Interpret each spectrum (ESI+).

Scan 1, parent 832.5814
[86.097, 3%], [109.100, 3%], [126.101, 3%], [146.983, 17%] C4H4O4P+, [175.144, 2%], [184.073, 100%], [184.114, 3%], [185.078, 6%], [186.087, 2%], [361.276, 5%], [369.180, 2%], [446.250, 3%], [457.242, 3%], [472.325, 2%], [625.525, 2%], [626.531, 2%], [627.529, 2%], [647.498, 9%] C36H72O7P+, [647.561, 3%], [648.500, 7%], [649.513, 8%] C36H74O7P+, [649.725, 2%], [650.520, 8%], [653.615, 3%], [768.600, 4%], [768.644, 3%], [771.495, 12%], [772.497, 8%], [773.512, 14%], [774.512, 12%], [774.642, 2%], [776.599, 4%], [829.688, 4%], [830.568, 21%], [830.688, 3%], [832.578, 22%] precursor
Interpretation: Likely the lipid PC 40:7 (C48H82NO8P, [M+H]+). Retention time: 12.6 min.

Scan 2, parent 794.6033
[146.981, 10%], [184.073, 100%], [185.075, 8%], [587.540, 3%], [589.561, 5%], [591.567, 5%], [609.514, 3%], [611.543, 3%], [613.552, 3%], [731.499, 2%], [732.506, 3%], [733.508, 10%], [734.507, 4%], [735.523, 16%], [736.537, 6%], [737.544, 17%] C43H78O7P+ (C3H7N lost), [738.551, 4%], [791.575, 3%], [792.590, 12%], [794.602, 17%] precursor
Interpretation: C46H85NO7P+; most likely C46H84NO7P as [M+H]+. No structure assigned. A better scan would help confirm this. Retention time: 12.8 min.

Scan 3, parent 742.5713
[146.981, 7%], [184.073, 100%], [185.074, 2%], [535.505, 2%], [605.554, 4%], [681.481, 6%], [682.482, 5%], [683.497, 16%] C39H72O7P+ (C3H9N lost), [684.496, 6%] C38H71NO7P+ (C4H10 lost), [685.500, 3%], [740.559, 5%], [742.570, 13%] precursor
Interpretation: Likely the lipid PC O-34:3 (C42H80NO7P, [M+H]+). Retention time: 12.8 min.

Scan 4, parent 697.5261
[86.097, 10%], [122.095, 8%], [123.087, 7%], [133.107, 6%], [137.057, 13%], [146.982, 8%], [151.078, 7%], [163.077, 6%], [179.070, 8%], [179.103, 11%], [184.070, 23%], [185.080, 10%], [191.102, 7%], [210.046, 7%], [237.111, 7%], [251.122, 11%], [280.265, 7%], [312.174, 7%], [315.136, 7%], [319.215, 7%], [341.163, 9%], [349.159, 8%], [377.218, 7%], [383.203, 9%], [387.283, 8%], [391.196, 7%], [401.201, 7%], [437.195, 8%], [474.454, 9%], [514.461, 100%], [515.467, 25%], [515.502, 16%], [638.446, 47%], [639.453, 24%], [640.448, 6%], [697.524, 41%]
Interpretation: Best ion formula, uncertain: C39H74N2O6P+. Retention time: 12.3 min.

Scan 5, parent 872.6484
[86.096, 14%] C5H12N+, [95.084, 8%] C7H11+, [146.985, 22%], [163.151, 9%], [184.076, 100%], [185.076, 13%], [189.130, 8%], [207.998, 8%], [235.136, 8%], [264.268, 27%] C18H34N+, [275.968, 8%], [334.086, 10%], [335.111, 8%], [337.232, 15%], [365.192, 10%], [411.215, 9%], [444.158, 12%], [506.175, 8%], [587.166, 8%], [631.506, 8%], [638.453, 8%] C36H65NO6P+, [683.491, 9%], [686.633, 8%], [689.595, 11%] C44H82O3P+, [691.583, 10%], [691.626, 9%], [811.556, 23%], [812.573, 12%], [813.578, 34%] C49H82O7P+ (C3H9N lost), [814.570, 13%] C48H81NO7P+ (C4H10 lost), [815.589, 38%], [816.609, 8%], [817.604, 34%], [869.656, 8%], [870.635, 20%], [872.647, 60%] precursor
Interpretation: Best ion formula, uncertain: C52H91NO7P+. A better scan would help confirm this. Retention time: 12.8 min.

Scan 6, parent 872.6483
[97.104, 9%], [118.084, 10%], [146.980, 21%], [181.085, 10%] C10H13O3+, [184.075, 100%], [213.061, 9%], [237.108, 11%], [264.261, 9%], [267.121, 10%], [403.191, 9%], [515.294, 9%], [516.508, 18%] C33H67NNaO+, [531.481, 11%], [534.521, 75%] C33H69NNaO2+, [559.462, 9%], [669.602, 15%], [687.561, 34%], [691.597, 11%], [745.473, 11%], [746.458, 9%], [804.545, 14%], [808.569, 10%], [811.558, 31%], [812.546, 12%], [813.574, 30%] C47H83NaO7P+ (C3H9N lost), [814.556, 9%], [814.610, 22%], [815.602, 32%], [816.586, 19%] C46H84NNaO7P+ (C4H8 lost), [817.609, 39%] C49H86O7P+ (CH6NNa lost), [818.630, 14%], [858.635, 22%], [858.687, 13%], [870.519, 9%], [870.625, 41%], [872.642, 42%] precursor
Interpretation: Best ion formula, uncertain: C50H92NNaO7P+. Another ion of the same compound would help confirm this. Retention time: 12.3 min.

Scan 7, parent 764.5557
[120.963, 3%], [146.980, 12%] C2H5NaO4P+, [164.009, 3%], [184.073, 100%], [185.075, 2%], [279.273, 2%], [559.520, 2%], [563.534, 8%] C35H72NaO3+, [583.511, 3%], [605.557, 3%], [627.539, 3%], [705.483, 7%], [707.490, 7%], [708.494, 2%], [709.513, 27%], [710.528, 2%], [762.607, 3%]
Interpretation: Best ion formula, uncertain: C42H80NNaO7P+. Retention time: 12.3 min.

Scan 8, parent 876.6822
[85.087, 2%], [124.999, 3%], [126.000, 2%], [146.982, 7%], [177.161, 3%], [181.083, 3%], [184.072, 100%], [184.114, 4%], [185.076, 7%], [198.099, 3%], [248.092, 2%], [264.268, 5%] C18H34N+, [337.153, 3%], [341.161, 2%], [444.270, 2%], [467.270, 2%], [513.178, 2%], [517.520, 4%], [534.520, 10%], [602.484, 2%], [669.615, 2%], [670.627, 4%], [691.604, 3%], [694.650, 3%], [813.574, 5%], [814.569, 2%], [815.585, 9%], [816.595, 12%], [817.608, 14%] C49H86O7P+ (C3H9N lost), [818.604, 7%] C48H85NO7P+ (C4H10 lost), [819.633, 3%], [872.654, 4%], [873.654, 5%], [874.471, 2%], [874.662, 15%], [876.679, 22%] precursor
Interpretation: Best ion formula, uncertain: C52H95NO7P+. A better scan would help confirm this. Retention time: 12.6 min.

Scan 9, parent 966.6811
[141.164, 7%] C10H21+, [163.114, 7%], [264.269, 47%], [266.280, 6%], [268.271, 7%], [282.274, 7%], [300.051, 7%], [363.250, 9%], [532.887, 7%], [535.344, 7%], [555.485, 7%], [573.308, 7%], [610.584, 25%], [612.603, 21%], [628.599, 83%] C42H78NO2+, [629.606, 22%] C39H81O5+, [630.639, 7%], [681.489, 9%] C39H69O9+, [697.534, 7%], [753.683, 9%], [766.585, 7%], [768.594, 9%], [769.618, 8%] C45H85O9+, [782.593, 8%], [790.585, 12%], [794.592, 8%], [795.601, 7%], [853.413, 7%], [898.640, 7%] C53H88NO10+ (CH8O3 lost), [899.624, 11%] C53H87O11+ (CH9NO2 lost), [922.620, 9%] C51H88NO13+ (C3H8 lost), [952.702, 44%], [953.711, 12%], [962.784, 13%], [964.618, 7%], [966.684, 100%] precursor
Interpretation: A weak lead: Hex2Cer 42:5;O2, C54H95NO13, [M+H]+. A better scan would help confirm this. Retention time: 12.3 min.

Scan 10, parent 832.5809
[146.981, 9%], [164.007, 3%], [184.073, 100%], [185.075, 6%], [293.137, 5%] C16H21O5+, [293.174, 4%] C17H25O4+, [295.111, 8%] C22H15O+, [295.141, 3%], [297.130, 6%], [361.273, 5%] C23H37O3+, [381.146, 2%], [447.306, 2%], [489.238, 3%], [560.519, 2%], [561.505, 3%], [626.529, 3%], [628.534, 2%], [647.496, 10%], [648.498, 4%], [649.512, 15%], [650.520, 10%], [652.604, 2%], [653.548, 3%], [768.580, 2%], [768.629, 2%], [771.499, 11%], [772.499, 8%], [773.510, 21%] C45H74O8P+ (C3H9N lost), [774.518, 7%], [775.500, 3%], [776.602, 6%], [828.714, 2%], [829.676, 3%], [830.561, 17%], [830.702, 3%], [832.581, 21%] precursor
Interpretation: Likely the lipid PC 40:7 (C48H82NO8P, [M+H]+). Retention time: 12.7 min.

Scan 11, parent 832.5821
[86.097, 4%], [146.981, 22%] C2H5NaO4P+, [164.006, 2%], [164.991, 4%] C2H7NaO5P+, [184.072, 100%], [185.076, 4%], [203.178, 2%], [313.169, 2%], [341.297, 2%], [361.273, 3%], [473.356, 2%], [626.535, 4%], [627.533, 3%], [628.530, 3%], [647.498, 19%], [648.502, 6%], [649.512, 18%], [650.513, 5%], [651.523, 4%], [652.599, 5%], [745.468, 2%], [747.510, 2%], [771.495, 15%], [772.489, 4%], [773.514, 14%], [774.508, 8%], [775.518, 4%], [776.582, 5%], [829.588, 4%], [829.703, 2%], [830.569, 14%], [832.576, 23%]
Interpretation: Best ion formula, uncertain: C46H84NNaO8P+. Retention time: 12.6 min.

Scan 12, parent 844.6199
[146.982, 7%], [147.986, 4%], [184.073, 100%], [185.075, 7%], [211.095, 4%], [302.962, 5%], [307.114, 3%], [312.231, 3%], [324.148, 4%], [336.330, 3%], [369.182, 4%] C19H30O5P+, [382.201, 4%] C23H28NO4+, [415.303, 3%], [417.369, 4%], [461.305, 3%], [499.292, 6%], [638.556, 3%], [639.578, 4%], [659.534, 8%] C38H76O6P+, [663.569, 4%] C45H75O3+, [687.531, 3%], [731.488, 3%], [755.521, 3%], [781.506, 5%], [782.553, 4%], [783.521, 11%], [784.539, 13%] C47H77O7P+•, [785.540, 17%], [786.543, 14%] C46H77NO7P+ (C4H10 lost), [787.550, 4%], [787.630, 4%], [789.583, 7%], [819.619, 3%], [841.644, 4%], [842.597, 16%], [844.614, 10%] precursor
Interpretation: Best ion formula, uncertain: C50H87NO7P+. A better scan would help confirm this. Retention time: 12.4 min.

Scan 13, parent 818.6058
[107.087, 3%], [124.995, 3%], [146.984, 6%] C4H4O4P+, [184.073, 100%], [185.077, 8%], [279.118, 4%], [280.114, 2%], [280.162, 2%], [281.095, 6%] C21H13O+, [472.345, 2%], [560.497, 3%], [611.533, 2%], [633.515, 3%], [634.521, 2%], [635.520, 3%], [750.586, 2%], [757.525, 9%], [758.527, 4%], [759.522, 9%], [760.543, 2%], [761.544, 3%], [763.553, 5%], [816.577, 10%], [818.601, 11%] precursor
Interpretation: Likely the lipid PC O-40:7 (C48H84NO7P, [M+H]+). A better scan would help confirm this. Retention time: 12.7 min.

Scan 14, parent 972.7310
[247.239, 4%], [262.251, 5%], [264.266, 84%], [265.267, 21%], [266.279, 4%], [280.266, 4%], [282.273, 6%], [408.409, 4%], [610.592, 15%] C42H76NO+, [611.596, 12%] C39H79O4+, [612.606, 14%] C42H78NO+, [613.611, 8%] C39H81O4+, [614.615, 5%], [628.601, 87%] C42H78NO2+, [629.600, 28%], [630.616, 100%] C42H80NO2+, [630.708, 4%], [631.517, 4%], [631.619, 35%], [632.630, 12%] C42H82NO2+, [633.649, 6%], [646.612, 5%] C42H80NO3+, [648.631, 6%], [714.536, 5%], [742.577, 5%], [768.586, 4%], [769.592, 12%], [790.648, 5%], [792.665, 7%], [793.690, 3%], [952.706, 22%], [953.711, 14%] C54H99NO12+•, [954.717, 22%], [955.727, 16%] C54H101NO12+•, [956.730, 5%], [969.691, 4%]
Interpretation: C54H102NO13+; most likely C54H101NO13 as [M+H]+. No structure assigned. Retention time: 12.2 min.

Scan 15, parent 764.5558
[146.981, 11%], [164.008, 3%], [184.073, 100%], [185.077, 6%], [389.306, 2%], [559.507, 3%], [561.527, 3%], [563.531, 7%], [576.493, 2%], [581.489, 2%], [625.520, 3%], [627.540, 5%], [697.523, 3%], [705.474, 7%], [707.495, 6%], [709.513, 15%] C41H74O7P+ (C3H5N lost), [710.521, 2%], [762.594, 3%], [764.552, 7%] precursor
Interpretation: A weak lead: PC O-36:6, C44H78NO7P, [M+H]+. A better scan would help confirm this. Retention time: 12.2 min.

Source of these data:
Species: Homo sapiens
Instrument: maXis
Preparation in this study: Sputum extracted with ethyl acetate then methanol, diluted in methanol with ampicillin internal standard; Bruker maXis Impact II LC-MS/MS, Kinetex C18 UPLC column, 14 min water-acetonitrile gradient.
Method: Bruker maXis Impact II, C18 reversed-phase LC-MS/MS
Material: sputum
Clinical group: cystic fibrosis
Extract: ethyl acetate and methanol
Dataset: Longitudinal CF Sputum Samples
Repository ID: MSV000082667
